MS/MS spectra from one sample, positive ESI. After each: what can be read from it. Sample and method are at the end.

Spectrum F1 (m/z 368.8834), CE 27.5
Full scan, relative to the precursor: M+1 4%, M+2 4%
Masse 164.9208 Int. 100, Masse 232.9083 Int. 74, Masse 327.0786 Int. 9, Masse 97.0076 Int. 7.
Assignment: Reads as inorganic or metal-containing ion. RT 32.9 min.

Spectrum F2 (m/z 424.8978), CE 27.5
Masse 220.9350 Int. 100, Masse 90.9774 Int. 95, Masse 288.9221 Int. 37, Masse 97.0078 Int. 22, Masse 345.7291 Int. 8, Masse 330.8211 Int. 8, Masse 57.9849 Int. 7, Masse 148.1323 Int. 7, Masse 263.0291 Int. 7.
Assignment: Reads as inorganic or metal-containing ion. This scan alone may not settle the call. RT 33.0 min.

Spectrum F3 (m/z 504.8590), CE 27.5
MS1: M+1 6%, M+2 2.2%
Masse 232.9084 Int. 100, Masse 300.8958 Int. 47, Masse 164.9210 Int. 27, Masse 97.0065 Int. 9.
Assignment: Reads as inorganic or metal-containing ion. RT 32.9 min.

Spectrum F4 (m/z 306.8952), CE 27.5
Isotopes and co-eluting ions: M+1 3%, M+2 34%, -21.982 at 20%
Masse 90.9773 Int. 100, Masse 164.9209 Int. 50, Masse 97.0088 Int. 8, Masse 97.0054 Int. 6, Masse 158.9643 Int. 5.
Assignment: Reads as inorganic or metal-containing ion. RT 32.9 min.

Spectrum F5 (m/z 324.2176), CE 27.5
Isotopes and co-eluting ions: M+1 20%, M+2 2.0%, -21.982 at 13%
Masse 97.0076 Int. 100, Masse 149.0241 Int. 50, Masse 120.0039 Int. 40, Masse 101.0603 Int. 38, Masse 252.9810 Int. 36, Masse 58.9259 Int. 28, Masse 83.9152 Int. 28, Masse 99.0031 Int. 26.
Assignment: Ion formula C18H30NO4+; adduct and structure open. This scan alone may not settle the call. Much of the strong signal is not assigned to this ion. RT 32.9 min.

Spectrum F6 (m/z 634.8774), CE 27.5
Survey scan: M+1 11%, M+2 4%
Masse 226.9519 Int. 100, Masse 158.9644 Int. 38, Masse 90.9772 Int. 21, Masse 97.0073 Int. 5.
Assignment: Reads as inorganic or metal-containing ion. RT 32.9 min.

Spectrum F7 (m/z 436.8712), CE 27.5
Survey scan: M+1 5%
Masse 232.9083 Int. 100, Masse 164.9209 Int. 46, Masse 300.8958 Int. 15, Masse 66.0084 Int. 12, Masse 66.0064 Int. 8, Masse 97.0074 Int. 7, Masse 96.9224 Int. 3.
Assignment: Reads as inorganic or metal-containing ion. RT 32.9 min.

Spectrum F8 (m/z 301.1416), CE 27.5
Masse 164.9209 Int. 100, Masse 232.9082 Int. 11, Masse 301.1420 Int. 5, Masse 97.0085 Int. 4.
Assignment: Ion formula C16H22NaO4+; adduct and structure open. Another ion of the same compound would help confirm this. Much of the strong signal is not assigned to this ion. The spectrum may be mixed. RT 32.9 min.

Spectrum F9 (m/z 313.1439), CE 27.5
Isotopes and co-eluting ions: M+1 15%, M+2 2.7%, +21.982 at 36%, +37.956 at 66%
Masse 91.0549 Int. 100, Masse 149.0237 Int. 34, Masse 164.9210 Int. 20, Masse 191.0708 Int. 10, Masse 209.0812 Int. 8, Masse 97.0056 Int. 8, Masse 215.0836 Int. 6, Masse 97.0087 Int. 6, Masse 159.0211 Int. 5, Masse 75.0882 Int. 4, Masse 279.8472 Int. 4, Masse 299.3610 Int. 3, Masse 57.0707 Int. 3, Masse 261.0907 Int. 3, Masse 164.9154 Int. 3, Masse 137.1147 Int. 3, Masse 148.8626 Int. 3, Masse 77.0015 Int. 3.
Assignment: Likely Benzyl butyl phthalate, CCCCOC(=O)c1ccccc1C(=O)OCc1ccccc1 or a close isomer (C19H20O4, [M+H]+). Likely class: Benzene and substituted derivatives. This scan alone may not settle the call. RT 32.9 min.
Fragment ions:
- m/z 209.0812 C11H13O4+ (C8H8 lost)
- m/z 191.0708 C11H11O3+ (C8H10O lost)
- m/z 149.0237 C8H5O3+ (C11H16O lost)
- m/z 91.0549 C7H7+
Ranked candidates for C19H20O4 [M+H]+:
- Benzyl butyl phthalate, CCCCOC(=O)c1ccccc1C(=O)OCc1ccccc1, p=85%
- other, p=15%

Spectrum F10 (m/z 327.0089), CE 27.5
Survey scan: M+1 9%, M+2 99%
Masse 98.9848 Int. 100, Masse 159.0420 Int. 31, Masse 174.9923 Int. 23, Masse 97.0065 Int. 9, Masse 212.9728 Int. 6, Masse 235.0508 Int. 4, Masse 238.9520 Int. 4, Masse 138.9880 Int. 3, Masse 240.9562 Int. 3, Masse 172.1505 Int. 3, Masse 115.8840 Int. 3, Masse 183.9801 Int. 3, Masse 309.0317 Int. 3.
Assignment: Ion formula probably C9H19Cl3O4P+. RT 33.0 min.

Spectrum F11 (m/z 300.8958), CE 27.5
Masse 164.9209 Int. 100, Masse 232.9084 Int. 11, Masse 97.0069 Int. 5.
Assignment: Reads as inorganic or metal-containing ion. The spectrum may be mixed. RT 32.9 min.

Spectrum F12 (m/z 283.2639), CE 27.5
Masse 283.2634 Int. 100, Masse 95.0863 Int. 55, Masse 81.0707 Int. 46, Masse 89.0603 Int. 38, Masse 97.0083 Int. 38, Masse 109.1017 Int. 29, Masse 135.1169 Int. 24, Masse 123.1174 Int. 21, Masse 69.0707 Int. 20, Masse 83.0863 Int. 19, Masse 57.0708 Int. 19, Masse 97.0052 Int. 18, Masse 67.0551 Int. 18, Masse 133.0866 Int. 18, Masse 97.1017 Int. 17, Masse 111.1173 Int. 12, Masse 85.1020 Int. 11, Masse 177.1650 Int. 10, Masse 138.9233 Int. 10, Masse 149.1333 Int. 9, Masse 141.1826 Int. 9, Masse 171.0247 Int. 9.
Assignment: Ion C18H35O2+, likely [M+H]+ of C18H34O2; structure open. The spectrum may be mixed. RT 33.0 min.
Fragment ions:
- m/z 283.2634 C18H35O2+ precursor
- m/z 149.1333 C11H17+ (C7H18O2 lost)
- m/z 135.1169 C10H15+ (C8H20O2 lost)
- m/z 123.1174 C9H15+ (C9H20O2 lost)
- m/z 111.1173 C8H15+ (C10H20O2 lost)
- m/z 109.1017 C8H13+ (C10H22O2 lost)
- m/z 97.1017 C7H13+ (C11H22O2 lost)
- m/z 95.0863 C7H11+ (C11H24O2 lost)
- m/z 85.1020 C6H13+ (C12H22O2 lost)
- m/z 83.0863 C6H11+
- m/z 81.0707 C6H9+
- m/z 69.0707 C5H9+
- m/z 67.0551 C5H7+
- m/z 57.0708 C4H9+

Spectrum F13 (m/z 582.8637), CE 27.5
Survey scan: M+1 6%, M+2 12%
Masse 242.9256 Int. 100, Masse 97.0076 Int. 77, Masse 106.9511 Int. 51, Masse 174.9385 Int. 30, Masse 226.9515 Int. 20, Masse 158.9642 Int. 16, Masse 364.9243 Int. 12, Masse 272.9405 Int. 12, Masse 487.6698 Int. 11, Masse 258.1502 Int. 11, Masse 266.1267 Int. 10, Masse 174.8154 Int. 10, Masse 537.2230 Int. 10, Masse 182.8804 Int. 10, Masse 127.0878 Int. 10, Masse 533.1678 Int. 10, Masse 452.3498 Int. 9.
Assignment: Reads as inorganic or metal-containing ion. RT 32.9 min.

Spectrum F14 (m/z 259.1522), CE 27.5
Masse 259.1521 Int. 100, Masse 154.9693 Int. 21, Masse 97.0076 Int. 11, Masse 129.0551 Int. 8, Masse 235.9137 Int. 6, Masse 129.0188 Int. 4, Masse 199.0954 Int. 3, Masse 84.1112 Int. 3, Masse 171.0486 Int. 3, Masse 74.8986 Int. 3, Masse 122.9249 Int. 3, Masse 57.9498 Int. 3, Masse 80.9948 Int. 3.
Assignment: Formula: undetermined. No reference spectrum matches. The spectrum may be mixed. RT 33.0 min.

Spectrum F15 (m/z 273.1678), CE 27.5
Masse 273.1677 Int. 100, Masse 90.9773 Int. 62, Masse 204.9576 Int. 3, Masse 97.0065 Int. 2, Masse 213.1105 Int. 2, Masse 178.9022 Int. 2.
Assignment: Ion formula C12H26NaO5+; adduct and structure open. Another ion of the same compound would help confirm this. The spectrum may be mixed. RT 32.9 min.

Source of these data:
Organism: Homo sapiens
Instrument: Thermo Q Exactive Orbitrap
Strain: TERT-hWA
Material: Adipocyte spheroids
Time: day 19
Method: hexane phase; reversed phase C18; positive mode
Extract: hexane phase
Treatment: adipogenic differentiation cocktail
Project: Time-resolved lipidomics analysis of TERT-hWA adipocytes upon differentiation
